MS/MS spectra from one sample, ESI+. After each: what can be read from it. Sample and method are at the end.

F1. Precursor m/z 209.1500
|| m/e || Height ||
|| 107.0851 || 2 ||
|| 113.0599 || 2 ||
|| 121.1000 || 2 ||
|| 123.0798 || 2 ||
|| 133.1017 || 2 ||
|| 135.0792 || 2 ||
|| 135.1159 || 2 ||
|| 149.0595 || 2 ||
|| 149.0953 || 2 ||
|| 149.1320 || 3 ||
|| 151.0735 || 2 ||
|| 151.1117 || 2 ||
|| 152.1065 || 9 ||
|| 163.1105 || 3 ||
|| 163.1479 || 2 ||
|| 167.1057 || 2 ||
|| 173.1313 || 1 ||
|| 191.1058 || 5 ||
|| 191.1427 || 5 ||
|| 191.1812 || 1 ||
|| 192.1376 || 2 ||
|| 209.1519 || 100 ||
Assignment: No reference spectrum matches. No formula scored well. Small ions: 135.1159 C10H15+. Eluted at 2.4 min.

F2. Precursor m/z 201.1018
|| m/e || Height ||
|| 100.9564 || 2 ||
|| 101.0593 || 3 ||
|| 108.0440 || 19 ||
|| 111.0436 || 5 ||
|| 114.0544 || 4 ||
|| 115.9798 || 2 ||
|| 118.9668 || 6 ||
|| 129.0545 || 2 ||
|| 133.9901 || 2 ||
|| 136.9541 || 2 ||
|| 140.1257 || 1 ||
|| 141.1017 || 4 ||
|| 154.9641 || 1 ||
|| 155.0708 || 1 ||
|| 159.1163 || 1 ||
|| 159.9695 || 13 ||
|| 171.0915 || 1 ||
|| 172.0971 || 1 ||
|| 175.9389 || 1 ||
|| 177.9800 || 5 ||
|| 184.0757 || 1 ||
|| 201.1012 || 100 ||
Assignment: Tentatively 4,4`-Oxydianiline, Nc1ccc(Oc2ccc(N)cc2)cc1 or a related isomer (C12H12N2O, [M+H]+). Eluted at 2.4 min.

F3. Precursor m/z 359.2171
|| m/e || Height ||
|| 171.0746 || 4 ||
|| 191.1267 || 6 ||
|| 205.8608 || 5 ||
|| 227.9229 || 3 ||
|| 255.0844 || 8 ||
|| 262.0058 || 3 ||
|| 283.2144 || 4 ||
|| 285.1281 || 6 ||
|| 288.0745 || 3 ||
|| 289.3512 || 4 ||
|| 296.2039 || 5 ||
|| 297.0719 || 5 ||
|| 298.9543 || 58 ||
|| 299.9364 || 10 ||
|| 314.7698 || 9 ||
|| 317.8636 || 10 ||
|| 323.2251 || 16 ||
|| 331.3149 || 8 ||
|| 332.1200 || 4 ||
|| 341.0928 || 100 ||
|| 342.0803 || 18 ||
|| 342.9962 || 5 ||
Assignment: Best ion formula, uncertain: C20H32NaO4+. Some main peaks are unassigned, so the spectrum may be mixed. Eluted at 2.1 min.

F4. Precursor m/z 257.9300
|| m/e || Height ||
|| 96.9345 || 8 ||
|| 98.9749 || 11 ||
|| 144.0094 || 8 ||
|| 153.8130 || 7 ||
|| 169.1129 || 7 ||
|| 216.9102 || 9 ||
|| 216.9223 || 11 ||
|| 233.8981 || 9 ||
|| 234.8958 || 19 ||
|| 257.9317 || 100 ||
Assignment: Reads as inorganic or metal-containing ion. Eluted at 2.3 min.

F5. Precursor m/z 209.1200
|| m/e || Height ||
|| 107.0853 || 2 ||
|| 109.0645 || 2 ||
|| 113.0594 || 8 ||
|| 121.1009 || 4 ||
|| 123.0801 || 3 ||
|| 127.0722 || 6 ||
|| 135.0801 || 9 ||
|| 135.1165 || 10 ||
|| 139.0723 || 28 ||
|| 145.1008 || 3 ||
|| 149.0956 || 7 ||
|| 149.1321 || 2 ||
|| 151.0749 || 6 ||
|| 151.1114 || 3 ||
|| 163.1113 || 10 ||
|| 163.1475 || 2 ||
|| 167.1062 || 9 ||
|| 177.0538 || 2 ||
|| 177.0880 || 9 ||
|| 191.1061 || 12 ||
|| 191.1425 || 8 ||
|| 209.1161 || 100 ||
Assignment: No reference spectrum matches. No formula scored well. Eluted at 5.0 min.

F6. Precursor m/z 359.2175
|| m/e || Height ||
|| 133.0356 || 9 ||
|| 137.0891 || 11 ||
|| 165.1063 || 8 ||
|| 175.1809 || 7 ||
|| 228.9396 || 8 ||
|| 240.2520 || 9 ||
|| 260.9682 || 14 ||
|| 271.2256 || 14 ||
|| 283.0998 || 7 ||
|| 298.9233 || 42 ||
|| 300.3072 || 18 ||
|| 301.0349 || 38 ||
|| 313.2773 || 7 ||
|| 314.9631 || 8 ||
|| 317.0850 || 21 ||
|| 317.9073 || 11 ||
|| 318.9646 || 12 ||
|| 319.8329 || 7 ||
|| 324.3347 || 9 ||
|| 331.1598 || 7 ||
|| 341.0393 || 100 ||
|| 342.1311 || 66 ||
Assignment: Best ion formula, uncertain: C20H32NaO4+. Some main peaks are unassigned, so the spectrum may be mixed. Eluted at 0.9 min.

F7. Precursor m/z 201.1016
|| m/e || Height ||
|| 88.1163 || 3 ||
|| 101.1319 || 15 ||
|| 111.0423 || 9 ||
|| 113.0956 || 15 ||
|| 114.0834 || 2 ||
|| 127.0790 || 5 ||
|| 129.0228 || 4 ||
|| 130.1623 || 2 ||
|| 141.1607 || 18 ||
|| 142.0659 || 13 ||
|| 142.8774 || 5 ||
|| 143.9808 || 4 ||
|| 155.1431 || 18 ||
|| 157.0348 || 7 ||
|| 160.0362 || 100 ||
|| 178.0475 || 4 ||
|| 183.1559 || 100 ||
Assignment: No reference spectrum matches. No formula scored well. Small ions: 101.1319 C7H17+. Eluted at 0.5 min.

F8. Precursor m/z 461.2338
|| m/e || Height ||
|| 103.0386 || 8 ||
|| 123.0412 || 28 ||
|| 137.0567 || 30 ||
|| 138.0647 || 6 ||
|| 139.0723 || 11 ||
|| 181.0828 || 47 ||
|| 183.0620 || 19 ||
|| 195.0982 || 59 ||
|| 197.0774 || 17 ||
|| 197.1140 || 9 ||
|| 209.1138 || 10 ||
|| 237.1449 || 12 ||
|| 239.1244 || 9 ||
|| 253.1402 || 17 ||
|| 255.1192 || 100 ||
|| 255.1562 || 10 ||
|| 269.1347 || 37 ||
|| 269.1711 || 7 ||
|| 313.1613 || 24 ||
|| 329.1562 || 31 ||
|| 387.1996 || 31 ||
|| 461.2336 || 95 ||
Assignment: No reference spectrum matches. No formula scored well. Small ions: 103.0386 C4H7O3+. Eluted at 4.8 min.

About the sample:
Species: Homo sapiens
Acquired on: LTQ Orbitrap Velos
Preparation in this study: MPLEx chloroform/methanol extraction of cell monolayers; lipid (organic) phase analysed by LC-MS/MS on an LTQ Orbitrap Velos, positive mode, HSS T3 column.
Treatment: icMERS-CoV infection
Method: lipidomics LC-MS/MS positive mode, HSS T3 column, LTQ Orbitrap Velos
Material: primary human airway epithelial cells
Time: 24 h
Dataset: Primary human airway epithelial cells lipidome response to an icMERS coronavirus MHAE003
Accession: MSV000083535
